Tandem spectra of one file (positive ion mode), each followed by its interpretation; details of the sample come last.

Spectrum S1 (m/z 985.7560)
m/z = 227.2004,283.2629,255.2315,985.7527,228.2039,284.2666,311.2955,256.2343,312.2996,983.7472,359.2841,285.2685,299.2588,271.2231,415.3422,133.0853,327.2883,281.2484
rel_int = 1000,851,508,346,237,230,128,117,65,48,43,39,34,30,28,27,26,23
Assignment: Tentatively CCCCCCCCCCCCCCCC(=O)OCCOCCOCCOCCOCCOCCOCCOCCOCCOCCOCCOCCOC(=O)CCCCCCCCCCC or a related isomer (C52H102O15, [M+NH4]+). Likely class: Glycerolipids. What was isolated is the M+1 isotope of that ion. RT = 568 s

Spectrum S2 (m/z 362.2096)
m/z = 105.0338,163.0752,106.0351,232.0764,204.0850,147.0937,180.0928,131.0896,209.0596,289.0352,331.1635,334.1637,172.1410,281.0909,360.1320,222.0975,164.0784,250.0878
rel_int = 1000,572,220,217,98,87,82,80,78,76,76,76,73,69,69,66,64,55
ann = C7H5O+,C10H11O2+,-,C16H10NO+,-,-,-,-,C14H9O2+,-,-,-,-,-,-,-,-,C16H12NO2+
Assignment: Ion C24H28NO2+, likely [M+H]+ of C24H27NO2; structure open. This scan alone may not settle the call. RT = 363 s

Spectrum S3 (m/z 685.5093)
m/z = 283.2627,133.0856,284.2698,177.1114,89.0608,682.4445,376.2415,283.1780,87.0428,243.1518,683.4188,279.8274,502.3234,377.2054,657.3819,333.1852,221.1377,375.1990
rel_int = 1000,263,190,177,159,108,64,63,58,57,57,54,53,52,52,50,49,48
ann = -,C6H13O3+,-,C8H17O4+,C4H9O2+,-,-,-,-,-,-,-,-,-,-,-,C10H21O5+,-
Assignment: Ion formula probably C35H73O12+. This ion alone may not settle the call. RT = 398 s

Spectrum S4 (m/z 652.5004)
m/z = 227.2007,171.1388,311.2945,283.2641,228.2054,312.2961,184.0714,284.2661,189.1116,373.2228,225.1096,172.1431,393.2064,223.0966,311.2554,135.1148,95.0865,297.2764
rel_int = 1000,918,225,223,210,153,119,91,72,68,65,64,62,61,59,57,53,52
ann = C14H27O2+,C10H19O2+,C20H39O2+,-,-,-,-,-,C9H17O4+,-,-,-,-,C12H15O4+,-,-,C7H11+,-
Assignment: Ion formula probably C34H70NO10+. RT = 487 s

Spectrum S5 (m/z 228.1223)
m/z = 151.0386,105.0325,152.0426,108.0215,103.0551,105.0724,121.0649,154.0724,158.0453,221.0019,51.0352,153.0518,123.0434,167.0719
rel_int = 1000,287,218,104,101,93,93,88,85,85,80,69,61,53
ann = C8H7O3+ (loss of C3H11NO),-,-,C6H4O2+•,C8H7+,-,C8H9O+,-,C6H8NO4+ (loss of C5H10),-,-,-,C7H7O2+,-
Assignment: Ion formula probably C11H18NO4+. RT = 35 s

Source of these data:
Organism or sample type: Homo sapiens
Acquired on: maXis
Method: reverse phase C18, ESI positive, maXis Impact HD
Side: Left
Material: face skin swab
Time: lab visit
Treatment: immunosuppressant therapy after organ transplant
Clinical group: transplant recipients, chronic illness
Extract: methanol 100%
Project: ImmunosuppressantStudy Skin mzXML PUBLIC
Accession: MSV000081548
